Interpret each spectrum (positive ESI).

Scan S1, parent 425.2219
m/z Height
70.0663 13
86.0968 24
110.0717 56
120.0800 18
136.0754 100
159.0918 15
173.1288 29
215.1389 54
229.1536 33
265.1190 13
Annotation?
Small ions: 159.0918 C10H11N2+, 86.0968 C5H12N+. Commonly read as 159.0918 (tryptophan immonium), 86.0968 (leucine or isoleucine immonium), though other structures fit. Tentative formulas, best first: C20H33N4O4S+, score 0.09. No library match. It comes off at 177 s.

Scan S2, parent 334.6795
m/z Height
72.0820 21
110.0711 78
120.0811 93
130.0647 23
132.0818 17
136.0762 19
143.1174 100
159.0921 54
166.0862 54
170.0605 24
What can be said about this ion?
Small ions: 130.0647 C9H8N+, 110.0711 C5H8N3+. Commonly read as 130.0647 (indole methylene), 110.0711 (histidine immonium), though other structures fit. Formula: undetermined. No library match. It comes off at 172 s.

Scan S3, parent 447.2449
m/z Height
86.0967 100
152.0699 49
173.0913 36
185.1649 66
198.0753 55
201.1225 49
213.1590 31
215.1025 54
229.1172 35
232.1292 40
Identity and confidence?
C19H35N4O8+; most likely C19H34N4O8 as [M+H]+. No structure assigned. This scan alone may not settle the call. It comes off at 165 s.
Peak formulas, by exact mass: 86.0967: C5H12N+ | 152.0699: C8H10NO2+ | 173.0913: C7H13N2O3+ | 185.1649: C10H21N2O+ | 198.0753: C9H12NO4+ | 201.1225: C9H17N2O3+ | 213.1590: C11H21N2O2+ | 215.1025: C9H15N2O4+ | 229.1172: C10H17N2O4+ | 232.1292: C9H18N3O4+

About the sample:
Sample origin: Mus musculus
Mass spectrometer: impact
Study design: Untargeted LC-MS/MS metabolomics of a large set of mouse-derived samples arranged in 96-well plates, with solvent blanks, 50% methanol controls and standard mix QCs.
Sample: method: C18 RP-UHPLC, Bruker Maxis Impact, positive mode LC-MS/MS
